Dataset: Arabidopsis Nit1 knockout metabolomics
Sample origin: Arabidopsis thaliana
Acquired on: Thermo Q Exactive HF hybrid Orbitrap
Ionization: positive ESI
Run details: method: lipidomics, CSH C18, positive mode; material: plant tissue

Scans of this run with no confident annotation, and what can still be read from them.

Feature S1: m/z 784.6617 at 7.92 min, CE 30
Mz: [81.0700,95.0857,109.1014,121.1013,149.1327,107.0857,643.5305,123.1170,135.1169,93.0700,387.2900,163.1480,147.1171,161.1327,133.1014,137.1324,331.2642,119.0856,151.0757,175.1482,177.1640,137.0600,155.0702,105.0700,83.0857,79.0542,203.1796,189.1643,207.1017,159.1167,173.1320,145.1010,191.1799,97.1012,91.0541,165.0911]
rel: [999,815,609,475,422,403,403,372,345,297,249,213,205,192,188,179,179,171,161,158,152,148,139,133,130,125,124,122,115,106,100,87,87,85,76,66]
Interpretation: Tentative composition C53H86NO3+.
Peak formulas, by exact mass: 79.0542 C6H7+; 81.0700 C6H9+; 83.0857 C6H11+; 91.0541 C7H7+; 93.0700 C7H9+; 95.0857 C7H11+; 97.1012 C7H13+; 105.0700 C8H9+; 107.0857 C8H11+; 109.1014 C8H13+; 119.0856 C9H11+; 133.1014 C10H13+; 137.0600 C8H9O2+; 137.1324 C10H17+; 145.1010 C11H13+; 147.1171 C11H15+; 149.1327 C11H17+; 151.0757 C9H11O2+; 155.0702 C8H11O3+; 159.1167 C12H15+; 161.1327 C12H17+; 163.1480 C12H19+; 165.0911 C10H13O2+; 173.1320 C13H17+; 175.1482 C13H19+; 177.1640 C13H21+; 189.1643 C14H21+; 191.1799 C14H23+; 203.1796 C15H23+; 207.1017 C12H15O3+; 331.2642 C22H35O2+; 387.2900 C25H39O3+

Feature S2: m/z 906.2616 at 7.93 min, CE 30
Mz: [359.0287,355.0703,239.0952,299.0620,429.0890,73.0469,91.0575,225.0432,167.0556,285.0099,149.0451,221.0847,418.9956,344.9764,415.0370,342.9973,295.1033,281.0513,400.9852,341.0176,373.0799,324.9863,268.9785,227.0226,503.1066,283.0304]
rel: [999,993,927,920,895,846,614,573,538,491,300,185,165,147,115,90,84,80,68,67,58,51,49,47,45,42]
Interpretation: Reads as siloxane background ion.

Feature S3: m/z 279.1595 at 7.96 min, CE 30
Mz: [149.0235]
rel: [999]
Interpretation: Tentatively Dibutyl phthalate, CCCCOC(=O)c1ccccc1C(=O)OCCCC or a related isomer (C16H22O4, [M+H]+). Class: Benzene and substituted derivatives.
Peak formulas, by exact mass: 149.0235 C8H5O3+
Chance of each structure for C16H22O4 [M+H]+: Dibutyl phthalate, CCCCOC(=O)c1ccccc1C(=O)OCCCC, p=0.48; Diisobutyl phthalate, CC(C)COC(=O)c1ccccc1C(=O)OCC(C)C, p=0.07; Octyl hydrogen phthalate, CCCCCCCCOC(=O)c1ccccc1C(=O)O, p=0.06; not listed, p=0.39

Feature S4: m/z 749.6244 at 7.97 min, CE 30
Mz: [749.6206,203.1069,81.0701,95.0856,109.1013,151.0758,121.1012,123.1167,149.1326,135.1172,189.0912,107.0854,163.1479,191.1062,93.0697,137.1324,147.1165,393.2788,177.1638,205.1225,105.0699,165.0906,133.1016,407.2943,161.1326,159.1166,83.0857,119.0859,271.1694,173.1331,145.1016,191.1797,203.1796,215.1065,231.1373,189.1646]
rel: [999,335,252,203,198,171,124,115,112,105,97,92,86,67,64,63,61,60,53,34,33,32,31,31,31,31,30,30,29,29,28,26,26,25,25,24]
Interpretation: Tentative composition C53H81O2+.
Peak formulas, by exact mass: 81.0701 C6H9+; 83.0857 C6H11+; 93.0697 C7H9+; 95.0856 C7H11+; 105.0699 C8H9+; 107.0854 C8H11+; 109.1013 C8H13+; 119.0859 C9H11+; 133.1016 C10H13+; 137.1324 C10H17+; 145.1016 C11H13+; 147.1165 C11H15+; 149.1326 C11H17+; 151.0758 C9H11O2+; 159.1166 C12H15+; 161.1326 C12H17+; 163.1479 C12H19+; 165.0906 C10H13O2+; 173.1331 C13H17+; 177.1638 C13H21+; 189.0912 C12H13O2+; 189.1646 C14H21+; 191.1062 C12H15O2+; 191.1797 C14H23+; 203.1069 C13H15O2+; 203.1796 C15H23+; 205.1225 C13H17O2+; 215.1065 C14H15O2+; 231.1373 C15H19O2+; 271.1694 C18H23O2+; 393.2788 C27H37O2+; 407.2943 C28H39O2+; 749.6206 precursor
Chance of each structure for C53H80O2 [M+H]+: Plastoquinone, CC(C)=CCCC(C)=CCCC(C)=CCCC(C)=CCCC(C)=CCCC(C)=CCCC(C)=CCCC(C)=CCCC(C)=CCC1=CC(=O)C(C)=C(C)C1=O, p=0.41; not listed, p=0.59

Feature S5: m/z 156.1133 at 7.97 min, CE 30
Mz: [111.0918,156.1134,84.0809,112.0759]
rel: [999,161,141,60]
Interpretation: C7H14N3O+; most likely C7H13N3O as [M+H]+. No structure assigned. Class: Carboxylic acids and derivatives.
Peak formulas, by exact mass: 84.0809 C5H10N+ loss of C2H4N2O; 111.0918 C6H11N2+ loss of CH3NO; 112.0759 C6H10NO+ loss of CH4N2; 156.1134 precursor

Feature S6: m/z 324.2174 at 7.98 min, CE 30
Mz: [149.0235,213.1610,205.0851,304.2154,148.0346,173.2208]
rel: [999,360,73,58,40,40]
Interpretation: [M+NH4]+ of C18H26O4; probably Dipentyl phthalate, CCCCCOC(=O)c1ccccc1C(=O)OCCCCC or a near isomer. Class: Benzene and substituted derivatives. A better scan would help confirm this.
Peak formulas, by exact mass: 149.0235 C8H5O3+

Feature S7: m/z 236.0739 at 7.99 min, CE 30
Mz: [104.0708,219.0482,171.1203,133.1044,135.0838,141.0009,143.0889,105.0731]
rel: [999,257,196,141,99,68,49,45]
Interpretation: Tentative composition C12H14NO2S+. Another ion of the same compound would help confirm this. The spectrum may be mixed.
Peak formulas, by exact mass: 141.0009 C6H5O2S+ loss of C6H9N; 219.0482 C12H11O2S+ loss of NH3

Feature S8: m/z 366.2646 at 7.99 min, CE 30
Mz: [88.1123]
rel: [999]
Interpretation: Tentative composition C21H36NO4+.
Peak formulas, by exact mass: 88.1123 C5H14N+

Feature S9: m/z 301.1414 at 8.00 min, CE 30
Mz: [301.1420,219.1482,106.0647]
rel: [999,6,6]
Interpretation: Tentative composition C16H22NaO4+. A better scan would help confirm this.

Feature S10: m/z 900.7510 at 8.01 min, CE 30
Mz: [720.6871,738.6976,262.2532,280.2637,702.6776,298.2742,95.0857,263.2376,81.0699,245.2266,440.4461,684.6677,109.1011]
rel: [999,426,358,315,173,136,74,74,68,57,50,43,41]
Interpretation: A weak lead: HexCer 46:1;O4, C52H101NO10, [M+H]+.
Peak formulas, by exact mass: 81.0699 C6H9+; 95.0857 C7H11+; 109.1011 C8H13+; 245.2266 C18H29+; 262.2532 C18H32N+; 263.2376 C18H31O+; 280.2637 C18H34NO+; 298.2742 C18H36NO2+; 440.4461 C28H58NO2+; 702.6776 C46H88NO3+; 720.6871 C46H90NO4+; 738.6976 C46H92NO5+

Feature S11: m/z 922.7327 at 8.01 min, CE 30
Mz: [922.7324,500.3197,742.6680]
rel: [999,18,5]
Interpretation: A weak lead: HexCer 46:1;O4, C52H101NO10, [M+Na]+.
Peak formulas, by exact mass: 500.3197 C24H47NNaO8+; 742.6680 C46H89NNaO4+; 922.7324 precursor

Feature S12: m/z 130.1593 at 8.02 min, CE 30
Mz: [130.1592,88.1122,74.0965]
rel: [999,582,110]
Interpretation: Ion formula C8H20N+; adduct and structure open.
Peak formulas, by exact mass: 74.0965 C4H12N+ loss of C4H8; 88.1122 C5H14N+ loss of C3H6; 130.1592 precursor

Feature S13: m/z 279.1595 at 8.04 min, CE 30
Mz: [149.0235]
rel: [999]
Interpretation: Tentatively Dibutyl phthalate, CCCCOC(=O)c1ccccc1C(=O)OCCCC or a related isomer (C16H22O4, [M+H]+).
Peak formulas, by exact mass: 149.0235 C8H5O3+
Chance of each structure for C16H22O4 [M+H]+: Dibutyl phthalate, CCCCOC(=O)c1ccccc1C(=O)OCCCC, p=0.47; Diisobutyl phthalate, CC(C)COC(=O)c1ccccc1C(=O)OCC(C)C, p=0.06; Octyl hydrogen phthalate, CCCCCCCCOC(=O)c1ccccc1C(=O)O, p=0.05; not listed, p=0.42

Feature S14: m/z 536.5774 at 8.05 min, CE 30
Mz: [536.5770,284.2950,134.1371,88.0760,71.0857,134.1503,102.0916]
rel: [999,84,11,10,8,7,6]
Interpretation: Tentative composition C36H74NO+.
Peak formulas, by exact mass: 71.0857 C5H11+; 88.0760 C4H10NO+; 102.0916 C5H12NO+; 284.2950 C18H38NO+; 536.5770 precursor

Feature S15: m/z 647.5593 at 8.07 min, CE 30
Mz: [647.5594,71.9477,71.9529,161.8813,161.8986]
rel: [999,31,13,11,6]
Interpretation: Ion formula C39H76NaO5+; adduct and structure open. Another ion of the same compound would help confirm this.
